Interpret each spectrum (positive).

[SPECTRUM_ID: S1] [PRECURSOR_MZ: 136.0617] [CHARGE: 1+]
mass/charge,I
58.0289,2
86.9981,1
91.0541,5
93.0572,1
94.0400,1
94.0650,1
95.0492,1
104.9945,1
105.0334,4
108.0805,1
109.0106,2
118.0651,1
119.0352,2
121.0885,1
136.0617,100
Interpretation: The ion is C5H6N5+. Observed at 1.0 min.

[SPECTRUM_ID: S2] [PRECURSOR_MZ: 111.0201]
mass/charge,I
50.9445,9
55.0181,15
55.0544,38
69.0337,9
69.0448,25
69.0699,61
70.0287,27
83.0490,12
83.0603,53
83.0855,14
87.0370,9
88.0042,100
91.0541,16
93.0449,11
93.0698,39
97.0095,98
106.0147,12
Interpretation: Fragments with one fitting formula: 55.0181 C3H3O+. No formula scored well. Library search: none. Observed at 1.1 min.

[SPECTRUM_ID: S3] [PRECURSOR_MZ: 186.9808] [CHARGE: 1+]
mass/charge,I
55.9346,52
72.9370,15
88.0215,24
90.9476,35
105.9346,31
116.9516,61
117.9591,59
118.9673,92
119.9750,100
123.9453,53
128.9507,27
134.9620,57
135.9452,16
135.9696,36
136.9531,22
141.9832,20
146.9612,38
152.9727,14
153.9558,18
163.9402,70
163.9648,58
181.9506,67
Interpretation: Likely inorganic or metal-containing ion. Observed at 1.0 min.

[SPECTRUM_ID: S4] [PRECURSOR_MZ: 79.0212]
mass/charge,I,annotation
51.7186,1,
55.9577,1,
61.0108,21,C2H5S+ (loss of H2O)
62.0186,6,
62.9900,1,
63.9978,67,
73.6933,1,
76.7838,1,
76.9137,1,
79.0212,100,precursor
Interpretation: Likely Dimethyl sulfoxide, C[S+](C)[O-] or a close isomer (C2H6OS, [M+H]+). Observed at 0.9 min.
Candidates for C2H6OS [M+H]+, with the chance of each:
  Dimethyl sulfoxide, C[S+](C)[O-] 0.39
  other 0.61

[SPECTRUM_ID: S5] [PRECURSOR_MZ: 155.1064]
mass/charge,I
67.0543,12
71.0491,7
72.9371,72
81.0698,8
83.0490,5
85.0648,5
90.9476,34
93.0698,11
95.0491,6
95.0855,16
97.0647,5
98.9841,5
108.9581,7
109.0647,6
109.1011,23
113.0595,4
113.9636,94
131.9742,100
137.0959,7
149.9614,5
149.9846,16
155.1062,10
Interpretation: C9H15O2+; most likely C9H14O2 as [M+H]+. No structure assigned. Much of the strong signal is not assigned to this ion. Observed at 1.1 min.

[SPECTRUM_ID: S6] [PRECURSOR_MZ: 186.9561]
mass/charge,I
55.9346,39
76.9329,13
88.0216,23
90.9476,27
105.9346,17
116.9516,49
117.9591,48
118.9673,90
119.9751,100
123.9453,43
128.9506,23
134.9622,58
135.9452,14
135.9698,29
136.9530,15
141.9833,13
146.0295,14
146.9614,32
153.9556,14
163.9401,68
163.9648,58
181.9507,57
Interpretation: Likely inorganic or metal-containing ion. Observed at 1.0 min.

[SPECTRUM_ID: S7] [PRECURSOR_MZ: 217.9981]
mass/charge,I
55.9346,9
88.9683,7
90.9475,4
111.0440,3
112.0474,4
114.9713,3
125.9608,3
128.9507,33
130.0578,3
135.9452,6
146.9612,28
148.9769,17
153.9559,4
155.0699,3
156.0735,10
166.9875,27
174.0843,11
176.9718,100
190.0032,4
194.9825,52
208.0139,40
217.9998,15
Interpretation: Likely inorganic or metal-containing ion. Observed at 1.0 min.

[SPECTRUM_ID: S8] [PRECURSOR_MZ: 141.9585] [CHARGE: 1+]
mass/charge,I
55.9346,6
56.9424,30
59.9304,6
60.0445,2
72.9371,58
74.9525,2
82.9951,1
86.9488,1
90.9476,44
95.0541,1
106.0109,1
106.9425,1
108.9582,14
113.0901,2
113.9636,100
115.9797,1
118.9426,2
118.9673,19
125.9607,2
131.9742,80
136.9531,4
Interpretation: Likely inorganic or metal-containing ion. Observed at 1.0 min.

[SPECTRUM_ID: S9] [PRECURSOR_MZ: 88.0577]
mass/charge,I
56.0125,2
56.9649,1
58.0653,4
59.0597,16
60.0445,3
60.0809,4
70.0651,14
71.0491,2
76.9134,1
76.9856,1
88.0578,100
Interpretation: No formula scored well. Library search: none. Observed at 1.1 min.

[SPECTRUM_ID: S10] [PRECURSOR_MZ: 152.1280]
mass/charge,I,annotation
57.9726,4,
59.0179,5,
59.0493,100,C3H7O+ (loss of C3H11NO2)
70.0465,5,
73.0283,6,C3H5O2+ (loss of C3H13NO)
78.0128,5,
90.0630,8,
90.9475,5,
110.0599,6,
116.9030,5,
120.9279,5,
124.0184,9,
124.0756,8,
134.0025,11,
134.0959,5,
150.1873,5,
Interpretation: C6H18NO3+; most likely C6H14O3 as [M+NH4]+. No structure assigned. Likely class: Organooxygen compounds. Observed at 1.1 min.
Candidates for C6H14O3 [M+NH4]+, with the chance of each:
  1,1'-oxydi-2-propanol, CC(O)COCC(C)O 0.07
  Diglyme, COCCOCCOC 0.04
  other 0.89

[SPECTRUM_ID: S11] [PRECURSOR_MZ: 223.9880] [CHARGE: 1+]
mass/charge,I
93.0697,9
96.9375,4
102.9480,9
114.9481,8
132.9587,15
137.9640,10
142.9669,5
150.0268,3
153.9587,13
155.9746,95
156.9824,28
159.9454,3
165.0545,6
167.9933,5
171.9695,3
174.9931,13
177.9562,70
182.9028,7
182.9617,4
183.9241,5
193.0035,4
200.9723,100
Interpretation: Likely inorganic or metal-containing ion. Observed at 0.9 min.

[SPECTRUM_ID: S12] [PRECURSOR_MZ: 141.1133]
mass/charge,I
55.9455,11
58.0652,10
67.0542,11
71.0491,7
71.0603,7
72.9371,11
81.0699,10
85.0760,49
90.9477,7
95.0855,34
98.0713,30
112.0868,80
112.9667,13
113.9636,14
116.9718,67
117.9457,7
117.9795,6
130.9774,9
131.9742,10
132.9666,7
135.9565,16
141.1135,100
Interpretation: C6H13N4+; most likely C6H12N4 as [M+H]+. No structure assigned. Observed at 0.9 min.

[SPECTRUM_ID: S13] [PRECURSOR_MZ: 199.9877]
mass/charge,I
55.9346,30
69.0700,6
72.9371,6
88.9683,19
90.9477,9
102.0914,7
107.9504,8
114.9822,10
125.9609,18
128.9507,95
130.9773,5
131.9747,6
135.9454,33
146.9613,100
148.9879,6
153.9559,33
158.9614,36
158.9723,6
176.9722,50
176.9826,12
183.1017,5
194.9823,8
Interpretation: Likely inorganic or metal-containing ion. Observed at 1.0 min.

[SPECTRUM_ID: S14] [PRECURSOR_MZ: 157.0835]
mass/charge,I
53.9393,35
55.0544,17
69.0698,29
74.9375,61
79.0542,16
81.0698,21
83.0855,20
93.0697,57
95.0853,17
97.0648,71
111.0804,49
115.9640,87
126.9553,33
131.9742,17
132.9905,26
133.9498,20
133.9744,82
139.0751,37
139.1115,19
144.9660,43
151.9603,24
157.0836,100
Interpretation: The ion is C6H14NaO3+. This ion alone may not settle the call. Much of the strong signal is not assigned to this ion. Observed at 1.0 min.

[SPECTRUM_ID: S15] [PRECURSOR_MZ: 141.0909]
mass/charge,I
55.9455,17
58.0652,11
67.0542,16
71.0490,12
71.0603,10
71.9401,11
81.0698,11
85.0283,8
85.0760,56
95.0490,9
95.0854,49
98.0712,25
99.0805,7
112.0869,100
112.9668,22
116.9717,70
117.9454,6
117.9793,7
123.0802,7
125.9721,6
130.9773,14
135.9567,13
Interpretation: C8H13O2+; most likely C8H12O2 as [M+H]+. No structure assigned. Observed at 1.1 min.

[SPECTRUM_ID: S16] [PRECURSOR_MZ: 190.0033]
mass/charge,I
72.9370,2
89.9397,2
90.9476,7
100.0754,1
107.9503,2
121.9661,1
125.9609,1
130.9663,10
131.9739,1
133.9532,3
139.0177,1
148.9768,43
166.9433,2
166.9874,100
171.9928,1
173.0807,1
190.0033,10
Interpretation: Likely inorganic or metal-containing ion. Observed at 1.0 min.

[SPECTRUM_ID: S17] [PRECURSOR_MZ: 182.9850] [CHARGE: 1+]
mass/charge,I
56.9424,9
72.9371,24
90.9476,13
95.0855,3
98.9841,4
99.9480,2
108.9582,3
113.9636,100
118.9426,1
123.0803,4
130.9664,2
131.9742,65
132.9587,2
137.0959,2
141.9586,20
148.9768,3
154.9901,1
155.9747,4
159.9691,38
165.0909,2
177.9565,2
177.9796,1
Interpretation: Likely inorganic or metal-containing ion. Observed at 0.9 min.

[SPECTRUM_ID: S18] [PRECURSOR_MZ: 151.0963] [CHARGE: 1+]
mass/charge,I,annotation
67.0542,5,C5H7+ (loss of CH8O4)
76.0218,3,
79.0541,5,C6H7+ (loss of H8O4)
81.0697,12,
89.0597,100,C4H9O2+ (loss of C2H6O2)
93.0698,7,
95.0854,12,
100.0242,7,
104.9076,4,
104.9131,4,
105.0032,5,
105.0697,12,
107.0855,12,
109.0647,6,
109.1011,13,
110.0347,4,
118.0349,4,
123.0803,14,
123.1165,6,
128.0191,18,
146.0298,6,
151.0950,8,precursor
Interpretation: [M+H]+ of C6H14O4; a weak lead is Triethylene glycol, OCCOCCOCCO or something close to it. Likely class: Organooxygen compounds. Observed at 1.1 min.
Candidates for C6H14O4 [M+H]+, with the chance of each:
  Triethylene glycol, OCCOCCOCCO 0.43
  other 0.57

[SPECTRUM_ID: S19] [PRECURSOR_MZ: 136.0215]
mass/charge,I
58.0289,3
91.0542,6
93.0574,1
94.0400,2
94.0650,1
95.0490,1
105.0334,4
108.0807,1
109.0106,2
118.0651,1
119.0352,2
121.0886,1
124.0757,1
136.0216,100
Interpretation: Best ion formula, uncertain: C7H6NS+. Observed at 1.0 min.

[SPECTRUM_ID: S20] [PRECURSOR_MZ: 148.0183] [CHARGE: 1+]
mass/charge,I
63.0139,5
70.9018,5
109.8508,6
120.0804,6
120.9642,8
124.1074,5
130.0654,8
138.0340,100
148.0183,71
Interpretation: No formula scored well. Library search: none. Observed at 1.0 min.

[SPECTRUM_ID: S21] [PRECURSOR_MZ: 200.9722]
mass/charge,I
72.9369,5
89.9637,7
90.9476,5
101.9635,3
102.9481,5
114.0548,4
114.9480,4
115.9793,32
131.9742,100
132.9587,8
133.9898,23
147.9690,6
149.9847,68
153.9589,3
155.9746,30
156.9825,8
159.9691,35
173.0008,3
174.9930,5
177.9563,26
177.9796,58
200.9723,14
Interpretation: Likely inorganic or metal-containing ion. Observed at 0.9 min.

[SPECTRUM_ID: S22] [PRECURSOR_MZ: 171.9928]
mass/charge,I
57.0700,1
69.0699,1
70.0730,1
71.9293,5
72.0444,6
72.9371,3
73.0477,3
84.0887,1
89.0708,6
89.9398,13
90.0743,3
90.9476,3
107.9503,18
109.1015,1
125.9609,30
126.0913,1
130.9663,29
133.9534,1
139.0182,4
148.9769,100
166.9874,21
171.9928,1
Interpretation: Likely inorganic or metal-containing ion. Observed at 1.0 min.

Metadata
Organism or sample type: Komagataella phaffii
Mass spectrometer: Q Exactive HF
Preparation in this study: Acquity HSS T3 reverse phase column (2.1 x 150 mm, 1.8 um); A: water 0.1% formic acid, B: 95% acetonitrile; Q Exactive HF, DDA, positive mode.
Study design: Untargeted LC-MS/MS metabolomics of the yeast Komagataella phaffii measured in positive ion mode on a reverse phase column. The runs are three replicate injections with no treatment groups.
Method: reverse phase, positive mode, DDA, Q Exactive HF
Study: Komagataella phaffii metabolites RP ACN
